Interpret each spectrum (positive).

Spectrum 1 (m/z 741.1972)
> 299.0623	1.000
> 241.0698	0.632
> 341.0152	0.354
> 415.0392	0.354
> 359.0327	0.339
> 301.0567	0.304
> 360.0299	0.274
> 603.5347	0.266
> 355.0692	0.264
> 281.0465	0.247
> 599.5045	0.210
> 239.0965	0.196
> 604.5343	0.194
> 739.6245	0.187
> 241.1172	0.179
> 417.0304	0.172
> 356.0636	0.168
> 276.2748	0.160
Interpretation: Reads as siloxane background ion. A better scan would help confirm this. Observed at 10.0 min.

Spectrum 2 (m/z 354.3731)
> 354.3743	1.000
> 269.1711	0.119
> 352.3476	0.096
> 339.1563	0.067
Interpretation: Best ion formula, uncertain: C23H48NO+. A better scan would help confirm this. Observed at 10.1 min.

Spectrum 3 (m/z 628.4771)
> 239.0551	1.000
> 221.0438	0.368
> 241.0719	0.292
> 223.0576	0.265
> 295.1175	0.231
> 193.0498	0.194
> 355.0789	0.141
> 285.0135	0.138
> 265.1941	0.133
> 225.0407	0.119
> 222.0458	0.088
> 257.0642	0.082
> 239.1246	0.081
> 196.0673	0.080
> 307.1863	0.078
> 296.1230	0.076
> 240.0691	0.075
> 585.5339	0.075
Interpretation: Best ion formula, uncertain: C35H66NO8+. A better scan would help confirm this. Observed at 10.2 min.
Fragment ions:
  193.0498: C10H9O4+
  221.0438: C11H9O5+
  239.0551: C11H11O6+
  257.0642: C11H13O7+
  265.1941: C20H25+
  295.1175: C15H19O6+

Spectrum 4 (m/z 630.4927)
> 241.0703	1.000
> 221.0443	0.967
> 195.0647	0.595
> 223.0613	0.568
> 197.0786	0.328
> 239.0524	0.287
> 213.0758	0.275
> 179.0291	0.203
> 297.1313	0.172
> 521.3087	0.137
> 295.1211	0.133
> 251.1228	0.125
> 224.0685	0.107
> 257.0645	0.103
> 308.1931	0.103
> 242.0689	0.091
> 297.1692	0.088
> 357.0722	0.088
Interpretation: Best ion formula, uncertain: C35H68NO8+. A better scan would help confirm this. Observed at 10.2 min.
Fragment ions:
  195.0647: C10H11O4+
  213.0758: C10H13O5+
  221.0443: C11H9O5+
  224.0685: C11H12O5+•
  241.0703: C11H13O6+
  257.0645: C11H13O7+
  297.1692: C16H25O5+

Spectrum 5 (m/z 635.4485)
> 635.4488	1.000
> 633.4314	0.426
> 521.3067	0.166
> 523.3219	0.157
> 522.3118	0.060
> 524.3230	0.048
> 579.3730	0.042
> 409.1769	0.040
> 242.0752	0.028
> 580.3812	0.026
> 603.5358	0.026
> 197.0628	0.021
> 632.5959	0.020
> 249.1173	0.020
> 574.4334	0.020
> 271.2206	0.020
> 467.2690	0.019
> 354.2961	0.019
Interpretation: Best ion formula, uncertain: C35H64NaO8+. This ion alone may not settle the call. Observed at 10.2 min.

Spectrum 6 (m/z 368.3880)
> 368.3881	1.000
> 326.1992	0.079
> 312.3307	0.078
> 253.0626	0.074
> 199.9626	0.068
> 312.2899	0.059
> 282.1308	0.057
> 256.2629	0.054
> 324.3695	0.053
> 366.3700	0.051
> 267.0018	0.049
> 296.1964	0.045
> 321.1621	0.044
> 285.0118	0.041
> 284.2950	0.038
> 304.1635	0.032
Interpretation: Ion formula C24H50NO+; adduct and structure open. A better scan would help confirm this. Observed at 10.2 min.

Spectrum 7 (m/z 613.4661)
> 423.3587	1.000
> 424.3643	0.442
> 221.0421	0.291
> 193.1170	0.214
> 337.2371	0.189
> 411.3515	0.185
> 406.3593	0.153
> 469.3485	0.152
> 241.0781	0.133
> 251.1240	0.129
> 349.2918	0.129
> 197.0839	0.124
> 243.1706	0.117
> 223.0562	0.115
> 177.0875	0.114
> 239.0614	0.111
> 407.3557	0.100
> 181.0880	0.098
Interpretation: Best ion formula, uncertain: C35H65O8+. This ion alone may not settle the call. Much of the strong signal is not assigned to this ion. Observed at 10.2 min.

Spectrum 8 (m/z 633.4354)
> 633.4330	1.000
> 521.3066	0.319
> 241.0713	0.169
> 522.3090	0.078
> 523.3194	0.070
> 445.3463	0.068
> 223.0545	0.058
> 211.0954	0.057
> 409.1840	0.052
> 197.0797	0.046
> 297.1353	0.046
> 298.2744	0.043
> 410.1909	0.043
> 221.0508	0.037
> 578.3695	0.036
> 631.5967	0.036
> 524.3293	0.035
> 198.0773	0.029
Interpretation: Best ion formula, uncertain: C35H62NaO8+. A better scan would help confirm this. Observed at 10.2 min.
Structure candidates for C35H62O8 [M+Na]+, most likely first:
  CCCCCCCC1(CCCCCCC=CC2COC(C)(C)OC2(CC(=O)OC(C)(C)C)C(=O)OC(C)(C)C)OCCO1: 0.15
  CC(C)CCCCC1(CCCCCCC=CC2COC(C)(C)OC2(CC(=O)OC(C)(C)C)C(=O)OC(C)(C)C)OCCO1: 0.09
  something else: 0.76
Fragment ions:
  197.0797: C10H13O4+
  211.0954: C11H15O4+
  241.0713: C11H13O6+
  409.1840: C19H30NaO8+
  410.1909: C19H31NaO8+•
  445.3463: C32H45O+
  521.3066: C27H46NaO8+
  633.4330: C35H62NaO8+ (precursor)

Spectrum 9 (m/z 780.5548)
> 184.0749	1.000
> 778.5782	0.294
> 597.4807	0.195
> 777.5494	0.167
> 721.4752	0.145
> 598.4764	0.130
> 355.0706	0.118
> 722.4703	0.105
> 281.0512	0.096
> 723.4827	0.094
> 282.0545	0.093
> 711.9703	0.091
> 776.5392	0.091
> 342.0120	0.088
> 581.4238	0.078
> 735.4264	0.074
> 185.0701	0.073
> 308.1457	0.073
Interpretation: Likely the lipid PC 36:5 (C44H78NO8P, [M+H]+). Observed at 10.3 min.
Fragment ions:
  184.0749: C12H10NO+

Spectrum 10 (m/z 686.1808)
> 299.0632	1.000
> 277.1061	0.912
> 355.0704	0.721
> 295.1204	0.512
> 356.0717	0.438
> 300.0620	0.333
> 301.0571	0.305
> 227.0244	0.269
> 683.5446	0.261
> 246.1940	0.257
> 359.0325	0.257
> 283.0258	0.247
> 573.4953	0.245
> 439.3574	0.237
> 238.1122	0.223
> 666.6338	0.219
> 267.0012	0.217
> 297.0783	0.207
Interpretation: Reads as siloxane background ion. A better scan would help confirm this. Observed at 10.3 min.

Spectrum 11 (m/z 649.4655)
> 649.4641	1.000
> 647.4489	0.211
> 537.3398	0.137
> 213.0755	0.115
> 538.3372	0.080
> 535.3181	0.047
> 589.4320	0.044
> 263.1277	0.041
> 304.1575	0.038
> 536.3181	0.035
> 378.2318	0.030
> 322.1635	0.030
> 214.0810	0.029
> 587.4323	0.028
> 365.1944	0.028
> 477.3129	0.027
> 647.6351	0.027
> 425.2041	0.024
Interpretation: Best ion formula, uncertain: C36H66NaO8+. This ion alone may not settle the call. Observed at 10.3 min.

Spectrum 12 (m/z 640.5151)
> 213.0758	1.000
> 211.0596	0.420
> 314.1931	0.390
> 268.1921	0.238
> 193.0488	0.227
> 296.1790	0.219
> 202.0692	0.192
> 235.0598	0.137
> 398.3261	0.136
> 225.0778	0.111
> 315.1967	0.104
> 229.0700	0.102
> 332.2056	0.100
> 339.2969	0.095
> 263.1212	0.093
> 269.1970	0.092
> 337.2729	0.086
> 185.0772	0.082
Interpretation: [M+NH4]+ of C37H66O7; a weak lead is Uvarigrandin A, CCCCCCCCCCC(O)C1CCC(C2CCC(C(O)CCCCCCCCCC(O)CCC3=CC(C)OC3=O)O2)O1 or something close to it. Observed at 10.3 min.
Fragment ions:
  193.0488: C10H9O4+
  211.0596: C10H11O5+
  213.0758: C10H13O5+
  229.0700: C10H13O6+
  235.0598: C12H11O5+
  332.2056: C16H30NO6+
  337.2729: C21H37O3+
  398.3261: C23H44NO4+

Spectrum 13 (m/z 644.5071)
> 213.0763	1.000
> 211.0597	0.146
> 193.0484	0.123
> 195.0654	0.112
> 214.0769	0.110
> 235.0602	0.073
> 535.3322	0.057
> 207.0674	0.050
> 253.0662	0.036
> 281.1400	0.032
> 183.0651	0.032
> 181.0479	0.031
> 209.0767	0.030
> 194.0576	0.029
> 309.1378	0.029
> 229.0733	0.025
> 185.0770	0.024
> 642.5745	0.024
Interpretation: Best ion formula, uncertain: C36H70NO8+. A better scan would help confirm this. Observed at 10.3 min.
Fragment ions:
  193.0484: C10H9O4+
  195.0654: C10H11O4+
  211.0597: C10H11O5+
  213.0763: C10H13O5+
  235.0602: C12H11O5+

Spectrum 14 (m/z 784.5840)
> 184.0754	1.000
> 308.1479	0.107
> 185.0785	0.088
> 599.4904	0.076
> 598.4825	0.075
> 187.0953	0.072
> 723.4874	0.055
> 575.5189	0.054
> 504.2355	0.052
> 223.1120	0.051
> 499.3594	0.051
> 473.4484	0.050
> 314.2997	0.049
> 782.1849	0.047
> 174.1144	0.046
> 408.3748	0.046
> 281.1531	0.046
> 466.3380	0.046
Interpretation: Likely the lipid PC 36:3 (C44H82NO8P, [M+H]+). Observed at 10.4 min.
Fragment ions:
  184.0754: C12H10NO+
  187.0953: C9H15O4+
  223.1120: C16H15O+
  281.1531: C19H21O2+
  308.1479: C16H22NO5+
  575.5189: C41H67O+
  598.4825: C31H69NO7P+

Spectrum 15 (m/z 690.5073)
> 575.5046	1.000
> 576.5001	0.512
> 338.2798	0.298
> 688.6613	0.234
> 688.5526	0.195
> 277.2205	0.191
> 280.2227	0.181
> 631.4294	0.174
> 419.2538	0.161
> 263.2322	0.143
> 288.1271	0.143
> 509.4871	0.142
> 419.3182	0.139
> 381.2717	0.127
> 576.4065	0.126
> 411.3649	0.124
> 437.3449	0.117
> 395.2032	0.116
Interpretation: Best ion formula, uncertain: C37H73NO8P+. Observed at 10.4 min.

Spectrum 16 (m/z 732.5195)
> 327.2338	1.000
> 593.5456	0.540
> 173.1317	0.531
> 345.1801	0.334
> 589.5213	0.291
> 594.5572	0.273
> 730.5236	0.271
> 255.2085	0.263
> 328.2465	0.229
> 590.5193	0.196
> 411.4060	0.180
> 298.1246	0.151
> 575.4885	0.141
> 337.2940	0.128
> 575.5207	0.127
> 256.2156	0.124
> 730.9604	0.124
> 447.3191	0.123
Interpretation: Ion formula C46H70NO6+; adduct and structure open. A better scan would help confirm this. Observed at 10.4 min.

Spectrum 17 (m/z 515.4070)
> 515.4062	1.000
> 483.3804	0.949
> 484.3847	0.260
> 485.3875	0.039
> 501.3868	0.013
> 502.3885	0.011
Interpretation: Best ion formula, uncertain: C33H55O4+. May be an in-source fragment. Observed at 10.5 min.

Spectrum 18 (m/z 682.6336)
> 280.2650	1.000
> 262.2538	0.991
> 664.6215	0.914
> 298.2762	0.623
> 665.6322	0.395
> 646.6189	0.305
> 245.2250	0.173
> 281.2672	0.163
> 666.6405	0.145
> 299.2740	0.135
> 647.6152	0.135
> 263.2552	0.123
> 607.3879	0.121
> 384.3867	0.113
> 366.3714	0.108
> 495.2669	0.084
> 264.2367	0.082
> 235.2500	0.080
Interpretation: Ion formula C42H84NO5+; adduct and structure open. A better scan would help confirm this. Observed at 10.5 min.

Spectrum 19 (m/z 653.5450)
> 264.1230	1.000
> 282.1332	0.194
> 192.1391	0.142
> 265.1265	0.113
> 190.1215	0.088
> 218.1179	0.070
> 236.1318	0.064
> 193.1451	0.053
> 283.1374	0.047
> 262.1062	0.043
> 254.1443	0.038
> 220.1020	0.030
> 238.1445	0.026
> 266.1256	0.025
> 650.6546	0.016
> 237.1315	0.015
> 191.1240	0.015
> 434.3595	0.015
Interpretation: Best ion formula, uncertain: C38H73N2O6+. This ion alone may not settle the call. Observed at 10.5 min.
Fragment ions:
  190.1215: C12H16NO+
  192.1391: C12H18NO+
  218.1179: C13H16NO2+
  262.1062: C14H16NO4+
  264.1230: C14H18NO4+
  282.1332: C14H20NO5+

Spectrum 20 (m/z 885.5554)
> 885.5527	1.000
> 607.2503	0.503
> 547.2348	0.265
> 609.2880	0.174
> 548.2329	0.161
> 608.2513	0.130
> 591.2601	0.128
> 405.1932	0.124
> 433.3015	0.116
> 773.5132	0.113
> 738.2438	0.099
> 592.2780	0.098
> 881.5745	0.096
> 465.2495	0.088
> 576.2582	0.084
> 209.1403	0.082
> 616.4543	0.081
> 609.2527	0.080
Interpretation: Best ion formula, uncertain: C55H73N4O6+. A better scan would help confirm this. Observed at 10.6 min.

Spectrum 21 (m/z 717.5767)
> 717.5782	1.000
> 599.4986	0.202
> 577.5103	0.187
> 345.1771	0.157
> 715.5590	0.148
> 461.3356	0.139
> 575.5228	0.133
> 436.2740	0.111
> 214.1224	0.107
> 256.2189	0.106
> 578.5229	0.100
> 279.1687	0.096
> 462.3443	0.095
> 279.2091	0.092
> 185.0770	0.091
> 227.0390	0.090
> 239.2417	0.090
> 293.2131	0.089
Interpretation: Best ion formula, uncertain: C46H78NaO4+. This ion alone may not settle the call. Observed at 10.6 min.

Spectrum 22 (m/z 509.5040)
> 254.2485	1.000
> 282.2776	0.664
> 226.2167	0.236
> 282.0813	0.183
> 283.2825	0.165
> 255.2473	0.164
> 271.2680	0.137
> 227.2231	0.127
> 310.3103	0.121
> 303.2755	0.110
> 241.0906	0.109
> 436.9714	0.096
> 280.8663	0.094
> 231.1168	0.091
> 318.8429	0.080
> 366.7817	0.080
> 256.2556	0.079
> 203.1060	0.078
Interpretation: C32H65N2O2+; most likely C32H64N2O2 as [M+H]+. No structure assigned. Likely class: Fatty Acyls. A better scan would help confirm this. Observed at 10.6 min.
Structure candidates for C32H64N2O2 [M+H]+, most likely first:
  N-[2-(tetradecanoylamino)ethyl]hexadecanamide, CCCCCCCCCCCCCCCC(=O)NCCNC(=O)CCCCCCCCCCCCC: 0.45
  something else: 0.55
Fragment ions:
  226.2167: C14H28NO+
  254.2485: C16H32NO+
  282.2776: C18H36NO+
  310.3103: C20H40NO+

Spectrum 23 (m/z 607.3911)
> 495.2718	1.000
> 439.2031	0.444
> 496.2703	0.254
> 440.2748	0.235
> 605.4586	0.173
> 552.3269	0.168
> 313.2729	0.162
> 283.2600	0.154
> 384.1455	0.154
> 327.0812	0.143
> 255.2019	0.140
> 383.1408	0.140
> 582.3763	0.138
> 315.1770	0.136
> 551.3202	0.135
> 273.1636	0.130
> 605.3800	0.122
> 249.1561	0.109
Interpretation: Best ion formula, uncertain: C38H56O4P+. A better scan would help confirm this. Observed at 10.6 min.

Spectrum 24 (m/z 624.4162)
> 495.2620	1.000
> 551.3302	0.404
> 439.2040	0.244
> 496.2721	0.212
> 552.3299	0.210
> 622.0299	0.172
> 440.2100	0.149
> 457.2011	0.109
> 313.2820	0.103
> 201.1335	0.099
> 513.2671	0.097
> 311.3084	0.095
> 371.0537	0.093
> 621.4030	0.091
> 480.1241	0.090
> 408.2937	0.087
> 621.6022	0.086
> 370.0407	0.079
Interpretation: Best ion formula, uncertain: C38H59NO4P+. This ion alone may not settle the call. Observed at 10.6 min.

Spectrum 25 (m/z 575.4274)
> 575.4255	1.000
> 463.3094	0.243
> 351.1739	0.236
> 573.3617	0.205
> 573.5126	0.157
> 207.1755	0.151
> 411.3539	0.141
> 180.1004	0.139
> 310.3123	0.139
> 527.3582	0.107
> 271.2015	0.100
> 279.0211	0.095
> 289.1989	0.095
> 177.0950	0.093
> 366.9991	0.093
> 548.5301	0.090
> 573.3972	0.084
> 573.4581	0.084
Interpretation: Best ion formula, uncertain: C33H60NaO6+. A better scan would help confirm this. Observed at 10.7 min.

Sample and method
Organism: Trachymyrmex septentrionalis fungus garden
Instrument: maXis
Study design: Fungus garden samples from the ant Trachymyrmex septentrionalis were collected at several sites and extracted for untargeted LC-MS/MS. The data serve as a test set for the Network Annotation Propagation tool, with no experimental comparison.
Method: C18 reversed phase, ESI, maXis Q-TOF
Material: fungus garden
Extract: dichloromethane/methanol
Project: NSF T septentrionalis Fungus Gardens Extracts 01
